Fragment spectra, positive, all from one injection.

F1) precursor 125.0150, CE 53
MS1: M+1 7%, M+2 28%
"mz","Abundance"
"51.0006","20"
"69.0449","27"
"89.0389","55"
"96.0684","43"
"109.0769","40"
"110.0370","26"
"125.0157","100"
Composition C7H6Cl+; not identified further. This scan alone may not settle the call. Retention time: 1235 s.

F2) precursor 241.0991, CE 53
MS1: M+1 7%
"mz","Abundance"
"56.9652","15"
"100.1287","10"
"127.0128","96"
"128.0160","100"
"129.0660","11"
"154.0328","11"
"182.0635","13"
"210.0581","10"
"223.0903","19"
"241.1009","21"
Precursor loses H2O to 223.0903, CH5N to 210.0581. Retention time: 1235 s.

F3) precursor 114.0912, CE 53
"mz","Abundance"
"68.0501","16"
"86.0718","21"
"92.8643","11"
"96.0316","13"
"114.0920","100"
Likely formula C6H11NO ([M+H]+, ion C6H12NO+). The spectrum may be mixed. Retention time: 1235 s.

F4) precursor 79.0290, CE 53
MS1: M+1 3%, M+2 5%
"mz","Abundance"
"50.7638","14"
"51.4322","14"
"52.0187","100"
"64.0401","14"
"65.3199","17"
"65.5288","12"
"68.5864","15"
Best ion formula, uncertain: C4H3N2+. This scan alone may not settle the call. Confidence 0.88. Retention time: 1235 s.
Fragment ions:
52.0187 = C3H2N+
Candidates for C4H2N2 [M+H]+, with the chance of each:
fumaronitrile, N#CC=CC#N: 0.10
not listed: 0.90

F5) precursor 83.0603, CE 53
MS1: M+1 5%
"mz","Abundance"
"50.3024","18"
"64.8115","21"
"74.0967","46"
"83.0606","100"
Composition C4H7N2+; not identified further. This scan alone may not settle the call. Retention time: 1238 s.

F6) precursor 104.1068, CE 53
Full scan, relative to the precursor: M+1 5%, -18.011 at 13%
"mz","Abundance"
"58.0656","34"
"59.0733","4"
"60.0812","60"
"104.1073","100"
Tentatively Choline, C[N+](C)(C)CCO (C5H14NO, [M]+). Confidence 0.67. Retention time: 1238 s.
Fragment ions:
104.1073 = C5H14NO+ (precursor)
60.0812 = C3H10N+
58.0656 = C3H8N+
Candidates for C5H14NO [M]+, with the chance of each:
Choline, C[N+](C)(C)CCO: 0.67
not listed: 0.33

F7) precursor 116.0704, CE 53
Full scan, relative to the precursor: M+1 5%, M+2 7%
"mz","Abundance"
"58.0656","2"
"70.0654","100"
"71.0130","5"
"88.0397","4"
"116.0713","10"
Tentatively Proline, O=C(O)C1CCCN1 (C5H9NO2, [M+H]+). Likely class: Carboxylic acids and derivatives. Confidence 0.58. Retention time: 1238 s.
Fragment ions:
116.0713 = C5H10NO2+ (precursor)
71.0130 = C3H3O2+
70.0654 = C4H8N+
Candidates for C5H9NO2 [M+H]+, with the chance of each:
Proline, O=C(O)C1CCCN1: 0.58
not listed: 0.42

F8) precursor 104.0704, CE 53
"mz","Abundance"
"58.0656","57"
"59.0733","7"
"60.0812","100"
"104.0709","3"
Likely formula C4H9NO2 ([M+H]+, ion C4H10NO2+). Confidence 0.74. The spectrum may be mixed. Retention time: 1238 s.
Fragment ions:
104.0709 = C4H10NO2+ (precursor)
60.0812 = C3H10N+
58.0656 = C3H8N+

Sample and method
Source: Rattus norvegicus
MS platform: Thermo Q Exactive Orbitrap
Preparation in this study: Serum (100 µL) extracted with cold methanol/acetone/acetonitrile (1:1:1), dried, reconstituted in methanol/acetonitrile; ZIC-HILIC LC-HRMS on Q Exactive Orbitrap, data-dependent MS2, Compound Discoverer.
Health: control (group housed)
Material: serum
Time: 3 weeks treatment
Treatment: vehicle (saline)
This injection: group: Control
Data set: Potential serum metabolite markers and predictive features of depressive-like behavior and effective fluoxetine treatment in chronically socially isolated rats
